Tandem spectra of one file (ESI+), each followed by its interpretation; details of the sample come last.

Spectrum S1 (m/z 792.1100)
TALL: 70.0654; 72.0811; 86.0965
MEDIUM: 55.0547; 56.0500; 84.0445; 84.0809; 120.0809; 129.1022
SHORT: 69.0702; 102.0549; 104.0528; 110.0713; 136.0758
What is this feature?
Fragments with one fitting formula: 136.0758 C8H10NO+, 129.1022 C6H13N2O+, 120.0809 C8H10N+, 110.0713 C5H8N3+, 102.0549 C4H8NO2+, 86.0965 C5H12N+, 84.0809 C5H10N+, 84.0445 C4H6NO+, 72.0811 C4H10N+, 70.0654 C4H8N+, 69.0702 C5H9+, 56.0500 C3H6N+, 55.0547 C4H7+. Elutes at 5.4 min.

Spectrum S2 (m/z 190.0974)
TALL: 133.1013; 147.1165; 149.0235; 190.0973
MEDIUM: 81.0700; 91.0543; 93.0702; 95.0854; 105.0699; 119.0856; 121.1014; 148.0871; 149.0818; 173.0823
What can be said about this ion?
Best ion formula, uncertain: C10H12N3O+. The call may need more than this one scan. Elutes at 7.9 min.

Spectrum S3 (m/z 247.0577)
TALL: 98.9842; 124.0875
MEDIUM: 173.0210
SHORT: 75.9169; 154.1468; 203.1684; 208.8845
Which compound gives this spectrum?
Best ion formula, uncertain: C6H16O8P+. Another ion of the same compound would help confirm this. (p = 0.81). Elutes at 6.3 min.
Peak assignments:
- 173.0210: C3H10O6P+ loss of C3H6O2
- 98.9842: H4O4P+

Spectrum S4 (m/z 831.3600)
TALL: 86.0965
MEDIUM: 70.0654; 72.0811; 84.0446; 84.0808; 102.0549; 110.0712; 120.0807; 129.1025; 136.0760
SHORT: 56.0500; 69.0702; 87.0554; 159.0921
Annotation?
Fragments with one fitting formula: 159.0921 C10H11N2+, 136.0760 C8H10NO+, 129.1025 C6H13N2O+, 120.0807 C8H10N+, 110.0712 C5H8N3+, 102.0549 C4H8NO2+, 86.0965 C5H12N+, 84.0808 C5H10N+, 84.0446 C4H6NO+, 72.0811 C4H10N+, 70.0654 C4H8N+, 69.0702 C5H9+. Elutes at 5.2 min.

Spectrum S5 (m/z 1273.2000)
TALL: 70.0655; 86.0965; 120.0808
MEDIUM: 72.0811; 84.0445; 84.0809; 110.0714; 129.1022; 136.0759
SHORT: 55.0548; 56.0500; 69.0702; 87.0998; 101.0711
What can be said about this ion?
Fragments with one fitting formula: 136.0759 C8H10NO+, 129.1022 C6H13N2O+, 120.0808 C8H10N+, 110.0714 C5H8N3+, 101.0711 C4H9N2O+, 86.0965 C5H12N+, 84.0809 C5H10N+, 84.0445 C4H6NO+, 72.0811 C4H10N+, 70.0655 C4H8N+, 69.0702 C5H9+, 56.0500 C3H6N+, 55.0548 C4H7+. Elutes at 4.6 min.

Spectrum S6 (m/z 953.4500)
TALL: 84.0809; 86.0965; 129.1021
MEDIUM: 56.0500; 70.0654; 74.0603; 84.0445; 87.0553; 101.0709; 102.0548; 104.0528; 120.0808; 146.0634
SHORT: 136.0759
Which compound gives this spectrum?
Fragments with one fitting formula: 136.0759 C8H10NO+, 129.1021 C6H13N2O+, 120.0808 C8H10N+, 102.0548 C4H8NO2+, 101.0709 C4H9N2O+, 87.0553 C3H7N2O+, 86.0965 C5H12N+, 84.0809 C5H10N+, 84.0445 C4H6NO+, 74.0603 C3H8NO+, 70.0654 C4H8N+, 56.0500 C3H6N+. Elutes at 4.1 min.

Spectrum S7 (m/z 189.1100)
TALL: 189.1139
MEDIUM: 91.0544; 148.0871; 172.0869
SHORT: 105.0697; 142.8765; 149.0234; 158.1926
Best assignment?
Unknown. Elutes at 8.3 min.

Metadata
Sample origin: Mus musculus
Instrument: Q Exactive
Preparation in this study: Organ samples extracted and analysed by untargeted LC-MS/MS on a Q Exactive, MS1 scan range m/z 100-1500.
Sex: female
Material: lung
Data set: ABX 3D Mouse Plates 22-28
